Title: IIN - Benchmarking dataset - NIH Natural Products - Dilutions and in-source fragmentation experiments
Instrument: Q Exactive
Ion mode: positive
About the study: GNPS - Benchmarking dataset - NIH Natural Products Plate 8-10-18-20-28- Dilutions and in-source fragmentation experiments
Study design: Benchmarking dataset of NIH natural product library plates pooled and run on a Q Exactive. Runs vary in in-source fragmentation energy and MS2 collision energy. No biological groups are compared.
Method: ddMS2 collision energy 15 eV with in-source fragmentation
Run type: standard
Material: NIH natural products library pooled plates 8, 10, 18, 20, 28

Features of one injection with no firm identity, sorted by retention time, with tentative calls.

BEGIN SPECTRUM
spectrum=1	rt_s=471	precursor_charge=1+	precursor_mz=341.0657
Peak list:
239.0702 [3]; 267.0645 [6] [C16H11O4+]; 295.0600 [48] [C17H11O5+]; 323.0548 [100] [C18H11O6+]; 341.0653 [17] [C18H13O7+ precursor]
END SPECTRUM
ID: C18H13O7+; most likely C18H12O7 as [M+H]+. No structure assigned. Confidence 0.81.
Ranked candidates for C18H12O7 [M+H]+: Austocystin I, COc1c2c(cc3oc4cccc(O)c4c(=O)c13)OC1OC=CC21O, p=0.07; O=C1C=C(O)Cc2c1c(O)c1c(O)c3c(cc1c2O)OC1OC=CC31, p=0.05; COc1c2c(cc3c(=O)c4cccc(O)c4oc13)OC1OC=CC21O, p=0.04; something else, p=0.84

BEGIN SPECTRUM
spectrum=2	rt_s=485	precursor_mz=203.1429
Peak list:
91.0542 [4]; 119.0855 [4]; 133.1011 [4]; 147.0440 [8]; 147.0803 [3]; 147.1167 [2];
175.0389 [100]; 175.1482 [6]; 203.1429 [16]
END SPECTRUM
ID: Ion formula probably C14H19O+.

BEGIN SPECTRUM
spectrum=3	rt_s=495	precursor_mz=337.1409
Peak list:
64.0681 [3]; 64.9777 [12]; 147.1716 [3]; 181.0650 [4] [C13H9O+]; 185.0209 [34] [C9H6NaO3+]; 215.1022 [4];
253.0844 [5]; 337.1406 [100] [C19H22NaO4+ precursor]
END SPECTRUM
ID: C19H22NaO4+; most likely C19H22O4 as [M+Na]+. No structure assigned. Confidence 0.83.
Ranked candidates for C19H22O4 [M+Na]+: Anisocoumarin h, CC(C)=CC(O)CC(C)=CCOc1ccc2ccc(=O)oc2c1, p=0.16; C=C(C)C(O)CCC(C)=CCOc1ccc2ccc(=O)oc2c1, p=0.03; something else, p=0.81

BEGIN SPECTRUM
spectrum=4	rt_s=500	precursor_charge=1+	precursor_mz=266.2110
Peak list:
57.0704 [8] [C4H9+]; 67.0545 [8] [C5H7+]; 69.0703 [4] [C5H9+]; 74.0869 [3]; 74.0966 [5] [C4H12N+]; 79.0544 [7] [C6H7+];
81.0339 [5] [C5H5O+]; 81.0701 [12] [C6H9+]; 83.0856 [6] [C6H11+]; 91.0545 [6] [C7H7+]; 93.0699 [16] [C7H9+]; 95.0492 [6] [C6H7O+];
97.0649 [4] [C6H9O+]; 105.0700 [6] [C8H9+]; 107.0487 [4] [C7H7O+]; 119.0854 [6] [C9H11+]; 121.1004 [4] [C9H13+]; 131.0849 [5] [C10H11+];
147.1172 [6] [C11H15+]; 157.1008 [7]; 183.9091 [4]; 193.1218 [20] [C12H17O2+]; 206.8901 [4]; 243.0231 [9];
266.2113 [100] [C16H28NO2+ precursor]
END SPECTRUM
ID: C16H28NO2+; most likely C16H27NO2 as [M+H]+. No structure assigned. Confidence 0.75.

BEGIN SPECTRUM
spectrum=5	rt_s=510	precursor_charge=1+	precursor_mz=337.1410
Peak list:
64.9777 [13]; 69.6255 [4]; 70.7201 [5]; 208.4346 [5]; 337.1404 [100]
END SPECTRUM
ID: Composition C19H22NaO4+; not identified further. Another ion of the same compound would help confirm this.

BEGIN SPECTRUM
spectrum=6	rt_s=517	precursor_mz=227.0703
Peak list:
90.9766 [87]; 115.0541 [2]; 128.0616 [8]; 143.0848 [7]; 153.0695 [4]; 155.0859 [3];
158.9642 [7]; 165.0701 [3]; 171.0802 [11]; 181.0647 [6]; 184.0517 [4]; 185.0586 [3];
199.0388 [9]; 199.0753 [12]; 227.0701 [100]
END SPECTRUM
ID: Composition C14H11O3+; not identified further.

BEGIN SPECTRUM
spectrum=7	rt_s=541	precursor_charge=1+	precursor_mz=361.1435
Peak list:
105.8828 [2]; 129.8852 [3]; 163.1923 [3]; 163.8590 [2]; 174.0407 [2]; 262.1340 [3];
273.1261 [3]; 275.1050 [3]; 277.7195 [3]; 290.1308 [4] [C20H18O2+•]; 291.1364 [3]; 293.3212 [2];
301.1221 [4] [C21H17O2+]; 303.1012 [5] [C20H15O3+]; 304.0725 [3] [C19H12O4+•]; 305.1536 [5] [C21H21O2+]; 318.1251 [10] [C21H18O3+•]; 319.0973 [12];
330.1236 [3]; 331.0952 [4]; 332.1054 [6]; 333.1478 [21] [C22H21O3+]; 346.1204 [9] [C22H18O4+•]; 361.1435 [100] [C23H21O4+ precursor]
END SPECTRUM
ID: C23H21O4+; most likely C23H20O4 as [M+H]+. No structure assigned. Confidence 0.79.
Ranked candidates for C23H20O4 [M+H]+: COc1cccc(-c2coc3c(C)c4oc(=O)c5c(c4cc23)CCCC5)c1, p=0.29; COc1ccc2c(C)c(-c3cc(=O)oc4cc5c(cc34)CCCC5)oc2c1, p=0.09; COc1cccc(-c2coc3c2c(C)cc2oc(=O)c4c(c23)CCCC4)c1, p=0.06; COc1ccc(-c2coc3c(C)c4oc(=O)c5c(c4cc23)CCCC5)cc1, p=0.05; something else, p=0.51

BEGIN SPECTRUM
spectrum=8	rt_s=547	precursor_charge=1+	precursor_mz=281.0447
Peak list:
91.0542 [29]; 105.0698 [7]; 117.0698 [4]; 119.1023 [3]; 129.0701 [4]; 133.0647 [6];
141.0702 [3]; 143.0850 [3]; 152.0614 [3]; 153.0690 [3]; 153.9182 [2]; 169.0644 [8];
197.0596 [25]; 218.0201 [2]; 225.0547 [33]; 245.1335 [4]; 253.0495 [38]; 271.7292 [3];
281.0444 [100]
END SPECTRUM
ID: Formula candidates: C16H9O5+ (73% of fragment height). The first would be C16H8O5 as [M+H]+. Under C16H9O5+: fragments: 253.0495 C15H9O4+, 225.0547 C14H9O3+, 197.0596 C13H9O2+. Precursor loses CO to 253.0495.
